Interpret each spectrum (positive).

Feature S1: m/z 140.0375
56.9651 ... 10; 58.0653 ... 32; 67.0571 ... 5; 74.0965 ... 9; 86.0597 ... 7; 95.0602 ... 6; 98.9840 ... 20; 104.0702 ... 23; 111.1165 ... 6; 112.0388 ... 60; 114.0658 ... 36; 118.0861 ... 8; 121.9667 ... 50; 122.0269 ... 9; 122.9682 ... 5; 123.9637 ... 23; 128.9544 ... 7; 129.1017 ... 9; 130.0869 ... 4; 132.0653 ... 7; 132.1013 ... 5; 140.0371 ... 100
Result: Fragments with one fitting formula: 58.0653 C3H8N+. Eluted at 697 s.

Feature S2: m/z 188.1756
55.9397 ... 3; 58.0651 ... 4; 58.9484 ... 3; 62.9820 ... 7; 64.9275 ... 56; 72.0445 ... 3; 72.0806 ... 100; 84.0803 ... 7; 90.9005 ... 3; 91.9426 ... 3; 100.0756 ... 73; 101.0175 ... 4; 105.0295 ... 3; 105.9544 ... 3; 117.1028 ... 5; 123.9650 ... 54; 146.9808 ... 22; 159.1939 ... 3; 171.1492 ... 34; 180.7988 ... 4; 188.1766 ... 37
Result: Fragments with one fitting formula: 171.1492 C9H19N2O+, 100.0756 C5H10NO+, 84.0803 C5H10N+, 72.0806 C4H10N+. Eluted at 697 s.

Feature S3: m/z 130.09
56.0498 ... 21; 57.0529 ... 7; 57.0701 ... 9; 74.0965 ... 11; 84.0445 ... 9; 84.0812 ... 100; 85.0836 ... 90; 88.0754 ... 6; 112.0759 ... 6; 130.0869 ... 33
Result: No annotation. Eluted at 697 s.

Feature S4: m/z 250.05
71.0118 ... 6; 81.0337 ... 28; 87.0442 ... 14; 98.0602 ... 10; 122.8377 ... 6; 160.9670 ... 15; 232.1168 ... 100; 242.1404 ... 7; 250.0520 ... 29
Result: Fragments with one fitting formula: 98.0602 C5H8NO+, 87.0442 C4H7O2+, 81.0337 C5H5O+. Eluted at 697 s.

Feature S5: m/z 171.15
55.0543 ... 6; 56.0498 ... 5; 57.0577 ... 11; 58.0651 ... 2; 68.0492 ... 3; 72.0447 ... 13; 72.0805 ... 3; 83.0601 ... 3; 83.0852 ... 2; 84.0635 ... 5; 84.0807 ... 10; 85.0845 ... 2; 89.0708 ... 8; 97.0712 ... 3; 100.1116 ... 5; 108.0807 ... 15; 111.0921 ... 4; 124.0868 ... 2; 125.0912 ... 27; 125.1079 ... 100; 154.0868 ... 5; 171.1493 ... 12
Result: Fragments with one fitting formula: 100.1116 C6H14N+, 89.0708 C3H9N2O+, 84.0807 C5H10N+, 72.0447 C3H6NO+, 55.0543 C4H7+. Eluted at 698 s.

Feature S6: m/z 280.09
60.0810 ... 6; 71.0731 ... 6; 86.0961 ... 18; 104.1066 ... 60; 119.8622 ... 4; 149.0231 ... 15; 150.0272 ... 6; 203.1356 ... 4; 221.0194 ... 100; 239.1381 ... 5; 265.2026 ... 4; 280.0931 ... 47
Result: Fragments with one fitting formula: 86.0961 C5H12N+, 60.0810 C3H10N+. Eluted at 699 s.

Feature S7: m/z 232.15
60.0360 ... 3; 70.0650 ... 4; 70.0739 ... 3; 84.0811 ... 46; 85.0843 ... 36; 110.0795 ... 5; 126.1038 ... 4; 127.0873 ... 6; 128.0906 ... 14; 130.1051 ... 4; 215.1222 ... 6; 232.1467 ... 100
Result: Fragments with one fitting formula: 84.0811 C5H10N+. Eluted at 700 s.

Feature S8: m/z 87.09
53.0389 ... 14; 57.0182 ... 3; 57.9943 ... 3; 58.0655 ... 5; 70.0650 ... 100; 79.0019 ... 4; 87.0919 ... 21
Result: Fragments with one fitting formula: 70.0650 C4H8N+. Eluted at 701 s.

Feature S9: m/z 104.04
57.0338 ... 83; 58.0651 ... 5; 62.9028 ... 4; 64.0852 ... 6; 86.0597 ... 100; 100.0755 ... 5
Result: Fragments with one fitting formula: 58.0651 C3H8N+. Eluted at 701 s.

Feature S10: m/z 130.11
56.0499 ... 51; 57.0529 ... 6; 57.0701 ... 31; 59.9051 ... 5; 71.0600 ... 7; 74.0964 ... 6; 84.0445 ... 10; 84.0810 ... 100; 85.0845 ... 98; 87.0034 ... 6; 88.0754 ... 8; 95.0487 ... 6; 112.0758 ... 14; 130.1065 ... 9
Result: Fragments with one fitting formula: 88.0754 C4H10NO+, 84.0810 C5H10N+, 74.0964 C4H12N+, 71.0600 C3H7N2+, 57.0701 C4H9+, 56.0499 C3H6N+. Eluted at 702 s.

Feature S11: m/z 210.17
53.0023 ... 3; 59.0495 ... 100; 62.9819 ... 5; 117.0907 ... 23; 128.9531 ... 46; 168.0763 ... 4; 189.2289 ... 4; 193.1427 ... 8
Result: Not annotated. Eluted at 702 s.

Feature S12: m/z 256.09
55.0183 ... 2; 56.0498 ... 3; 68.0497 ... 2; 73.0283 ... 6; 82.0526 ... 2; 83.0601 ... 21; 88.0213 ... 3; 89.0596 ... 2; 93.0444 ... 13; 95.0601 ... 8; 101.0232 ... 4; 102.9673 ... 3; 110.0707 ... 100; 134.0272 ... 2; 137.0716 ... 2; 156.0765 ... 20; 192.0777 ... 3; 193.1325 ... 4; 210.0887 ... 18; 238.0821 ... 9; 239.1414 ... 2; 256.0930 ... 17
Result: Fragments with one fitting formula: 156.0765 C6H10N3O2+, 110.0707 C5H8N3+, 95.0601 C5H7N2+, 93.0444 C5H5N2+, 83.0601 C4H7N2+, 73.0283 C3H5O2+. Eluted at 702 s.

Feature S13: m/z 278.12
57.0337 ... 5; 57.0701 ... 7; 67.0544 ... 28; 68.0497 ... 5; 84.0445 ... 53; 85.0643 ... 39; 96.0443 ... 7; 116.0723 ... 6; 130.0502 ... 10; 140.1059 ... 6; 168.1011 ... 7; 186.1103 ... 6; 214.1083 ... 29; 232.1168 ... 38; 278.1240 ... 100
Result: Fragments with one fitting formula: 96.0443 C5H6NO+, 85.0643 C5H9O+, 84.0445 C4H6NO+, 68.0497 C4H6N+, 67.0544 C5H7+, 57.0701 C4H9+, 57.0337 C3H5O+. Eluted at 702 s.

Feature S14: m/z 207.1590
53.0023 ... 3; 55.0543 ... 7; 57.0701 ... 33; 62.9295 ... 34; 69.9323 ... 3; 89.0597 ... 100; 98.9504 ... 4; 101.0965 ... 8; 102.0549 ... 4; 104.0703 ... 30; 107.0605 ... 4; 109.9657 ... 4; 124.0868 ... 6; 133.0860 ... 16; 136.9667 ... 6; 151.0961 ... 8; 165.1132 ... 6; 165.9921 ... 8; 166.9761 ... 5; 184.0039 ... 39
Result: Fragments with one fitting formula: 165.1132 C8H13N4+, 133.0860 C6H13O3+, 124.0868 C6H10N3+, 101.0965 C6H13O+, 89.0597 C4H9O2+, 57.0701 C4H9+. Eluted at 703 s.

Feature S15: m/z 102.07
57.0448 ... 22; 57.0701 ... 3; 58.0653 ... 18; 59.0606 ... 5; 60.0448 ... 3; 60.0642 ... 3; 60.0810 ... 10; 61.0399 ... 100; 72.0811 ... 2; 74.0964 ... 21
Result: Not annotated. Eluted at 704 s.

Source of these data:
Organism or sample type: Homo sapiens
Instrument: Q Exactive
Sample metadata: smoking: ExSmoker; material: urine; method: pHILIC, Q Exactive, positive mode MS/MS; clinical group: resistant hypertension patients; extract: chloroform/methanol/water (1:3:1)
Study: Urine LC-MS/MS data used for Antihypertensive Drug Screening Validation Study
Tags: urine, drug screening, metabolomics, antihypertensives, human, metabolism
